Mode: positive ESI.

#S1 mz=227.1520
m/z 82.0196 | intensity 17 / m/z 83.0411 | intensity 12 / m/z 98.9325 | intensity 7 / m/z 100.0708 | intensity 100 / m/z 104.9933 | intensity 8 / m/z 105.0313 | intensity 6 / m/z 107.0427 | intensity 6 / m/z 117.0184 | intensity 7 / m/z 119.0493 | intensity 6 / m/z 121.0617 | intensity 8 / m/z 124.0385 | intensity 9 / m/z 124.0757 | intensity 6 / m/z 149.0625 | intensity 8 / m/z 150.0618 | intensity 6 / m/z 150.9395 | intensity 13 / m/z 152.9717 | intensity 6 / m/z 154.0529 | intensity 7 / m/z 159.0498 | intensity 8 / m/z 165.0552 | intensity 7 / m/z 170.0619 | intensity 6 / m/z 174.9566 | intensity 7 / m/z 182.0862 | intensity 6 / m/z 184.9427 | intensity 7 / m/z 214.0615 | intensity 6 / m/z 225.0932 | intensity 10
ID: Small ions: 124.0757 C7H10NO+. Observed at 0.7 min.

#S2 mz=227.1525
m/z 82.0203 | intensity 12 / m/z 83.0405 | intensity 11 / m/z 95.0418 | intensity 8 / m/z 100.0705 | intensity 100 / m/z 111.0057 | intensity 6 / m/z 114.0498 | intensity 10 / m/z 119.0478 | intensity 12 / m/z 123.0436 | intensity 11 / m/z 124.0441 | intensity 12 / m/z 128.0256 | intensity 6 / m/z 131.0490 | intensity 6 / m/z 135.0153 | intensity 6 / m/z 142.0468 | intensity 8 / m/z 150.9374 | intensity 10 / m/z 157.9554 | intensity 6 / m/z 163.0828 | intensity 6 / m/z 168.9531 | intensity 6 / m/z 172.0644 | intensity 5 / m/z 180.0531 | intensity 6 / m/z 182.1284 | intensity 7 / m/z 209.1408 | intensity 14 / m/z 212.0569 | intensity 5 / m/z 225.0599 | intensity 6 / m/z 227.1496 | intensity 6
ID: Losses from the precursor: H2O to 209.1408. Observed at 0.7 min.

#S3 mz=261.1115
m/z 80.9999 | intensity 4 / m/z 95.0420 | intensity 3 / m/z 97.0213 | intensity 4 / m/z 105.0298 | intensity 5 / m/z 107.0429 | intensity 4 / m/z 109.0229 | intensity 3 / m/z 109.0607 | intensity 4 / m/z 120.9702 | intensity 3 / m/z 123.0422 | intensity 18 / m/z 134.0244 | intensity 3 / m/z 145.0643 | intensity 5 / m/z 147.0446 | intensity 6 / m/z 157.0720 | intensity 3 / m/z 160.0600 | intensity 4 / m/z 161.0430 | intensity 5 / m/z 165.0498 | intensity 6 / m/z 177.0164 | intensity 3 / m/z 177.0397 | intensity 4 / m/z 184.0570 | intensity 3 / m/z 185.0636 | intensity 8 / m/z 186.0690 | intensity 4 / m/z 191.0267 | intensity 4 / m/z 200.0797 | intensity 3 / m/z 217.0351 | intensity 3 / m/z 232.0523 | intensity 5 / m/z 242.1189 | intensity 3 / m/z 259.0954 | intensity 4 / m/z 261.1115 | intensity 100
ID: Unknown. Observed at 0.8 min.

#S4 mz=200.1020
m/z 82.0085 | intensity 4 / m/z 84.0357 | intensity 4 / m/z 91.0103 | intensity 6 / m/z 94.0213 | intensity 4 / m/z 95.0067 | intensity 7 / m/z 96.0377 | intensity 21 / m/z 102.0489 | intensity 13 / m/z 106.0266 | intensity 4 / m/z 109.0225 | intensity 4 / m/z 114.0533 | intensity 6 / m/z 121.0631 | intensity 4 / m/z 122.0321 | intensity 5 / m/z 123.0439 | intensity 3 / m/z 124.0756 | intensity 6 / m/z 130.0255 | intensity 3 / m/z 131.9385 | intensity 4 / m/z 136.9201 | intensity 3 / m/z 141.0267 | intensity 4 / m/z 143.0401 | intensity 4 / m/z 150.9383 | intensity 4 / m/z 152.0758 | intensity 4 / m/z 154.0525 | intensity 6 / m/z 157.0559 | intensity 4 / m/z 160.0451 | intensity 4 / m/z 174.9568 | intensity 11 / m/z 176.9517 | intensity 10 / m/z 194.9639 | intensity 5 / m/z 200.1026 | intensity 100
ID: Small ions: 124.0756 C7H10NO+, 123.0439 C7H7O2+. Observed at 0.8 min.

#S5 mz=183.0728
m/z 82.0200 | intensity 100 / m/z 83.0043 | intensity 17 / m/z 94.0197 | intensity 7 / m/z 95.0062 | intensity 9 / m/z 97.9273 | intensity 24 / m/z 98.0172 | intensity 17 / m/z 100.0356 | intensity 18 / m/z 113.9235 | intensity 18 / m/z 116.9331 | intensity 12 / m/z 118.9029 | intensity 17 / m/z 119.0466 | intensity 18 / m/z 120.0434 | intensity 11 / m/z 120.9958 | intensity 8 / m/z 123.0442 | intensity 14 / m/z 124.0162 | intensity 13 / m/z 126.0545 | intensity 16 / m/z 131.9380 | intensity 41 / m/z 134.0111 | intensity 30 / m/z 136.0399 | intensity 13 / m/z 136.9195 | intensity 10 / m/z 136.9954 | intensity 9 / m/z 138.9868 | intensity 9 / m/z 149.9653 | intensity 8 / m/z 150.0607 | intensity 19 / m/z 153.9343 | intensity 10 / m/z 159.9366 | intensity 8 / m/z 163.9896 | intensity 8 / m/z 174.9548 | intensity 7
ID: Unassigned. Observed at 0.9 min.

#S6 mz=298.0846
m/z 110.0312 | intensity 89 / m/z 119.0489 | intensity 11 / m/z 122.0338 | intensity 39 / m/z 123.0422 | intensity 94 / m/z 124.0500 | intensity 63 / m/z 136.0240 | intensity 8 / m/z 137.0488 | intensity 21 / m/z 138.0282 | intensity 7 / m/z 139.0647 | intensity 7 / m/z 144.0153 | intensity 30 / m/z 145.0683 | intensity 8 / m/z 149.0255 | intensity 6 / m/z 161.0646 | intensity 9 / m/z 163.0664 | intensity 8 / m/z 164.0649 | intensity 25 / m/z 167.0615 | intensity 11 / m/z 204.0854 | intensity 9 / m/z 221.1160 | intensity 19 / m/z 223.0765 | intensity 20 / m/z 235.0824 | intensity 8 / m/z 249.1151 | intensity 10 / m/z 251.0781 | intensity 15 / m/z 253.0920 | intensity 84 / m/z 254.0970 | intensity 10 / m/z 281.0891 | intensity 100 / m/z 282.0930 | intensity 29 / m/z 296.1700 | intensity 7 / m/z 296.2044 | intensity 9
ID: Small ions: 124.0500 C5H6N3O+. Observed at 1.2 min.

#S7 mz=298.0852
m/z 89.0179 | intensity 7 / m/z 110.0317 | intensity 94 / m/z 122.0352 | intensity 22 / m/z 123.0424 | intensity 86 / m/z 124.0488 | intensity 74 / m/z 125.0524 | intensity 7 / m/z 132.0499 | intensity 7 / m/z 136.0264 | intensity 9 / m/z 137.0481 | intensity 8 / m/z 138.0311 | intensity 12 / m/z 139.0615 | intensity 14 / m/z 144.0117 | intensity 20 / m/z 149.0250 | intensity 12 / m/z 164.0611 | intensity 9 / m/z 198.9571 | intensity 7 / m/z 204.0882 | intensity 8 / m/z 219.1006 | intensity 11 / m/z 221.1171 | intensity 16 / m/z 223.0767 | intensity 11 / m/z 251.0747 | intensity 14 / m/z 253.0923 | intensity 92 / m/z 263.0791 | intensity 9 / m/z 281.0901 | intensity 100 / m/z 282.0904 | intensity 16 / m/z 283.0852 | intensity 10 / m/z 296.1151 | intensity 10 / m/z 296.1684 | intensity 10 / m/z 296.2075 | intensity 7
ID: Small ions: 122.0352 C5H4N3O+. Observed at 1.4 min.

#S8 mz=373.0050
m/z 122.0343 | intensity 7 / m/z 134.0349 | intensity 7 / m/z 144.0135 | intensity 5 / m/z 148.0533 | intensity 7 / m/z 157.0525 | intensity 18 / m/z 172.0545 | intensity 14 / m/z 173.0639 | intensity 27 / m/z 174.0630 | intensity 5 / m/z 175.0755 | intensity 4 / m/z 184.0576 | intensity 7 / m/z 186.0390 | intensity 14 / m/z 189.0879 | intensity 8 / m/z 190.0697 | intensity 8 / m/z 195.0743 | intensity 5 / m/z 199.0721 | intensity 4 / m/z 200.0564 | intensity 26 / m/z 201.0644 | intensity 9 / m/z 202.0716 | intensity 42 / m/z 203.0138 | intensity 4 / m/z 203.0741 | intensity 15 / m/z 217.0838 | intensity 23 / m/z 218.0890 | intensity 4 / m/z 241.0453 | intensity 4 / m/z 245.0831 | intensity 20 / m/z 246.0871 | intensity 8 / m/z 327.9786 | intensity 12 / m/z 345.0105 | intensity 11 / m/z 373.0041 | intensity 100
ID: Losses from the precursor: CO to 345.0105. Small ions: 122.0343 C5H4N3O+. Observed at 1.5 min.

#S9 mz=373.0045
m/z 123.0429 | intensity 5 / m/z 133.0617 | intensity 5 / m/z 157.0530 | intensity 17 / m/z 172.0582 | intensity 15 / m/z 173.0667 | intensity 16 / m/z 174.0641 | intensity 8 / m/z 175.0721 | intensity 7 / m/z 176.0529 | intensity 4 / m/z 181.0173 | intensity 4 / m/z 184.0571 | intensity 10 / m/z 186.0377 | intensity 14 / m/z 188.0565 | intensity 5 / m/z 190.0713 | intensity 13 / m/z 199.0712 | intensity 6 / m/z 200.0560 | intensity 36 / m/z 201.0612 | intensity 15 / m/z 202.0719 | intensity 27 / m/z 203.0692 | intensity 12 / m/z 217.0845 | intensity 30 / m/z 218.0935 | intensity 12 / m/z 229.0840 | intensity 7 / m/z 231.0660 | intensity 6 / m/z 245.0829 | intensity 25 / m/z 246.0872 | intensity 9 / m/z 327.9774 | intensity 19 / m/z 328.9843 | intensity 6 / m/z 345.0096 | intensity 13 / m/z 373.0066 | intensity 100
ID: Losses from the precursor: CO to 345.0096. Observed at 1.5 min.

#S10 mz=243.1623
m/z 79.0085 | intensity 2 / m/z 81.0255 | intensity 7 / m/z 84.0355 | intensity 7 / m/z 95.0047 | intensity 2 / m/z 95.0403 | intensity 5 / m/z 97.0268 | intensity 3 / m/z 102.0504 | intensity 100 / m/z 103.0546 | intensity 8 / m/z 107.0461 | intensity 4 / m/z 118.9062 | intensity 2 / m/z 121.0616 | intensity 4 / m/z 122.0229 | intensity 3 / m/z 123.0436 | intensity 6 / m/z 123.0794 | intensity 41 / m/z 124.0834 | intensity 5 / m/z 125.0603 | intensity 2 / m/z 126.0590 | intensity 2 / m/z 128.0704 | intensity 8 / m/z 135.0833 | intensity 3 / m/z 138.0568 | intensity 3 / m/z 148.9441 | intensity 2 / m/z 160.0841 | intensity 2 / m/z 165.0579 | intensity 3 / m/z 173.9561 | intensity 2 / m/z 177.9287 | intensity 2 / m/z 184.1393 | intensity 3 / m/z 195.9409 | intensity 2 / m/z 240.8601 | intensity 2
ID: Unknown. Observed at 2.0 min.

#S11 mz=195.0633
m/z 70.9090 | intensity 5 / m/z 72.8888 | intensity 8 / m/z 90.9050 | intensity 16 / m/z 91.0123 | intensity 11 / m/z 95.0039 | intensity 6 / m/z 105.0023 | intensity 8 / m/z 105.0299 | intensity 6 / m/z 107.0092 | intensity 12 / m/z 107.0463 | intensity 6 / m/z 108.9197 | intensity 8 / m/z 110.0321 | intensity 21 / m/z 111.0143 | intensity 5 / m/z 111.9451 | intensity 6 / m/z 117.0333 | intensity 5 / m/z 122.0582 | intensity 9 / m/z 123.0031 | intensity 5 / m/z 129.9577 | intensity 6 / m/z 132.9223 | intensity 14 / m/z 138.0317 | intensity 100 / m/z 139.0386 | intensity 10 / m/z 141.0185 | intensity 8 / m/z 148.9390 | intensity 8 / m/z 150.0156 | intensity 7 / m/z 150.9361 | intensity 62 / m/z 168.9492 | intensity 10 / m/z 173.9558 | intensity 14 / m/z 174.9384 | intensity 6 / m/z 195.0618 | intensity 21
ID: Small ions: 139.0386 C7H7O3+. Observed at 2.0 min.

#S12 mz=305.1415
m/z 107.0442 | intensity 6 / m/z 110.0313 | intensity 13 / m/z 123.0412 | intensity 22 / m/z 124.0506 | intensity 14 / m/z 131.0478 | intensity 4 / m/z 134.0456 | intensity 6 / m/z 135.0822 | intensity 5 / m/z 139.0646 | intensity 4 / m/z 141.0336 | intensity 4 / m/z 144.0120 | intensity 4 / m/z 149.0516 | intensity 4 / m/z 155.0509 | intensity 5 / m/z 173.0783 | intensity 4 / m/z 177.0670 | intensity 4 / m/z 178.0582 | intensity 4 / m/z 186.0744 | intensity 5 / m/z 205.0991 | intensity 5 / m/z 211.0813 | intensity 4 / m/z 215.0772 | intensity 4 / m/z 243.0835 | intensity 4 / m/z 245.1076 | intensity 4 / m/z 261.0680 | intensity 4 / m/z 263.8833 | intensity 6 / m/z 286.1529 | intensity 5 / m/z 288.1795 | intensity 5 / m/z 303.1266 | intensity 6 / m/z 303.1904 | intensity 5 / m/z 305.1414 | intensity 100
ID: Small ions: 124.0506 C5H6N3O+. Observed at 2.1 min.

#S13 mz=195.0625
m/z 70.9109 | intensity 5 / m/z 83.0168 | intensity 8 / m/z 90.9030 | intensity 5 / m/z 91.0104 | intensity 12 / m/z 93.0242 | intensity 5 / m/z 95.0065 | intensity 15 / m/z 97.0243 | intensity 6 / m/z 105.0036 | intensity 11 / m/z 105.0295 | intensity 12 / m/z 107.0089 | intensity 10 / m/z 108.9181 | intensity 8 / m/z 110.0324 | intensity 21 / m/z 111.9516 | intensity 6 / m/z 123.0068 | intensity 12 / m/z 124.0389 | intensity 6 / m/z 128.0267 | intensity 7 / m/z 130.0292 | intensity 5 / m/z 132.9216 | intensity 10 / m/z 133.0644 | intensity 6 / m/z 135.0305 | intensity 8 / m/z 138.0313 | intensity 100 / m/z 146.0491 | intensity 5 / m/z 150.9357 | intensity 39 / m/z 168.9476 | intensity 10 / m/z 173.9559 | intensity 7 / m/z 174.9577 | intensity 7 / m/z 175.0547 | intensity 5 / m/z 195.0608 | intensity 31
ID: Small ions: 135.0305 C5H3N4O+, 124.0389 C6H6NO2+. Observed at 2.1 min.

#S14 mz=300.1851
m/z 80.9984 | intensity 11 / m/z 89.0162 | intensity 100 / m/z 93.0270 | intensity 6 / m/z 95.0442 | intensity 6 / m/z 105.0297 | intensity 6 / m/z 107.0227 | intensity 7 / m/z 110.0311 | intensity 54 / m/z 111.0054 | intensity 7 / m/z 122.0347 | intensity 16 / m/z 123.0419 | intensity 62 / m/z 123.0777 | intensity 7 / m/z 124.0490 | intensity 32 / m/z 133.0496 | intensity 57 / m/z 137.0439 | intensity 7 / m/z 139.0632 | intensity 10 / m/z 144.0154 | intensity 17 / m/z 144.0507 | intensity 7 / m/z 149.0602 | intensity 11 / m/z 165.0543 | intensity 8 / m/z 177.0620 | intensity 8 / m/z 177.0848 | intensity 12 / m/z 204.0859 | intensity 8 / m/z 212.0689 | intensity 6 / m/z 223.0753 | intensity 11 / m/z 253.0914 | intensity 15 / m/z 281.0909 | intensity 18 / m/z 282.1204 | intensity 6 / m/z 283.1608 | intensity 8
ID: Not annotated. Observed at 2.2 min.

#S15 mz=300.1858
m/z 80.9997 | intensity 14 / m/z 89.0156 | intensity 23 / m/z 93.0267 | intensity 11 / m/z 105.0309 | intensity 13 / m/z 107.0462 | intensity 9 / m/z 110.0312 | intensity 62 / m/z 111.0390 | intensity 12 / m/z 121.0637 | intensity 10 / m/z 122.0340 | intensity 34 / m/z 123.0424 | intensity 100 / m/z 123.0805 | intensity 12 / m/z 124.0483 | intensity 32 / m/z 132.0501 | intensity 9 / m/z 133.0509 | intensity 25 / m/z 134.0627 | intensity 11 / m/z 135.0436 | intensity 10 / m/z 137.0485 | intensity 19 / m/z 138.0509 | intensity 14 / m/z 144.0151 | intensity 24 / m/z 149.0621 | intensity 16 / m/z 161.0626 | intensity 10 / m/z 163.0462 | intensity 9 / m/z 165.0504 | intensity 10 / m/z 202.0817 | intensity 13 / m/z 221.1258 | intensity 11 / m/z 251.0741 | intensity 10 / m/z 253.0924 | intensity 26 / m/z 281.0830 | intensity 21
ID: No confident match or formula. Observed at 2.2 min.

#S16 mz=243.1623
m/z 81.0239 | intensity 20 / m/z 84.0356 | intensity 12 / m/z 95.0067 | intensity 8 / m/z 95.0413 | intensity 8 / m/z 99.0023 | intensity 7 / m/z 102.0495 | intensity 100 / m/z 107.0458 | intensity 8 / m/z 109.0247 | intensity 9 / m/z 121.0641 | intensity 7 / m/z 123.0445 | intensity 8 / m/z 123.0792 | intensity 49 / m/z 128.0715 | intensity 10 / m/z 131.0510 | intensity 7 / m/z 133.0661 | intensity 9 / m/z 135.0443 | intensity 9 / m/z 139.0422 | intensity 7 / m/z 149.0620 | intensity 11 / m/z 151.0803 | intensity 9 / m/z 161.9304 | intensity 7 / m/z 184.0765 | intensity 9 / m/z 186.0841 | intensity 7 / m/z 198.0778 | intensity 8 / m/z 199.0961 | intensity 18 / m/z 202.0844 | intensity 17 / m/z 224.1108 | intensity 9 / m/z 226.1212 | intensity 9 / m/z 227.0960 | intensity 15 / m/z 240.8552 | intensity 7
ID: Unassigned. Observed at 2.3 min.

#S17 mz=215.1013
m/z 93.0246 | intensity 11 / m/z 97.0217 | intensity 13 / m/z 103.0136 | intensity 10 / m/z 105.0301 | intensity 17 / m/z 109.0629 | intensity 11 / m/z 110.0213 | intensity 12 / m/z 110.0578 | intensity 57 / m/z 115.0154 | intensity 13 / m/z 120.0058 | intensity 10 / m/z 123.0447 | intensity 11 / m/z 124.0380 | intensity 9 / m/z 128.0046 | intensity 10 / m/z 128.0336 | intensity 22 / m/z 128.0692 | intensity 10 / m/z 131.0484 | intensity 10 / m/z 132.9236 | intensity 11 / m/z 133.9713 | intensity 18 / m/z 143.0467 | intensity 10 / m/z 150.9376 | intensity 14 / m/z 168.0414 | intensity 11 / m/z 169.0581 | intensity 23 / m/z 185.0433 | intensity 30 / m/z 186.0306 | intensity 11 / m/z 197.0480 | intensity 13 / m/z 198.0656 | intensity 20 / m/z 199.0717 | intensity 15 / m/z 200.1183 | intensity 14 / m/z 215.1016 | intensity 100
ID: Losses from the precursor: C2H6O to 169.0581, C3H9NO2 to 124.0380. Observed at 2.3 min.

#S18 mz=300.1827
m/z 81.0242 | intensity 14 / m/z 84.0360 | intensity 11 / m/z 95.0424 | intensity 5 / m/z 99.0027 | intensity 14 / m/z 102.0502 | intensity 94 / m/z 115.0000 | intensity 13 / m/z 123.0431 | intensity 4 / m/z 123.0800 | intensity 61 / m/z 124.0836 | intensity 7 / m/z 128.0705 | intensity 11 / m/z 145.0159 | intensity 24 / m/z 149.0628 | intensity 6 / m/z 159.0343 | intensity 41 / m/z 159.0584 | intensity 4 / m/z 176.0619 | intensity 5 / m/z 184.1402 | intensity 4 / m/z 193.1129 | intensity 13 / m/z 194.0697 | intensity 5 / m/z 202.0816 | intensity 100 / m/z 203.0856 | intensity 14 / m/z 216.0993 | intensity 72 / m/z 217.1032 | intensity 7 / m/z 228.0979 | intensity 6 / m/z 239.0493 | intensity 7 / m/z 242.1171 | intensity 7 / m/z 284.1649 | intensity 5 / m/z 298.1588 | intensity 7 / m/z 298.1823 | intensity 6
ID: Small ions: 123.0800 C8H11O+. Observed at 2.3 min.

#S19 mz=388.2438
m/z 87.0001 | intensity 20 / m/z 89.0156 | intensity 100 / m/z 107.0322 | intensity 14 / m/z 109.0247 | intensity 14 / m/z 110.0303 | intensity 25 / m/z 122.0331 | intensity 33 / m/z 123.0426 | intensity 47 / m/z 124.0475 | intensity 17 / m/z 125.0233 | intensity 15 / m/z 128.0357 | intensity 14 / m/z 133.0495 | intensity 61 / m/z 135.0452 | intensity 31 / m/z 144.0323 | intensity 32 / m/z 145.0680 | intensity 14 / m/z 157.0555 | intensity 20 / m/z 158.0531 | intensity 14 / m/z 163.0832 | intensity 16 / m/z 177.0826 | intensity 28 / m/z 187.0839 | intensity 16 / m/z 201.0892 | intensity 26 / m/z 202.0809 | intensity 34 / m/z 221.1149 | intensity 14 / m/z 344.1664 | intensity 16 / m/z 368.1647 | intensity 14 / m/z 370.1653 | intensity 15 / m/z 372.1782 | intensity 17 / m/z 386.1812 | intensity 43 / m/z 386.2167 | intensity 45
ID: Small ions: 133.0495 C5H9O4+, 125.0233 C6H5O3+. Observed at 2.3 min.

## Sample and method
Organism or sample type: Pseudo-nitzschia multistriata
Acquired on: impact HD
Preparation in this study: Cells dried and extracted with methanol; supernatants extracted by C18 solid phase extraction and eluted with methanol. UPLC Kinetex C18 column, Bruker Maxis Impact Q-TOF, ESI positive mode.
Extract: methanol; C18 solid phase extraction
Material: culture supernatant (exometabolome)
Project: Pseudo-nitzschia multistriata
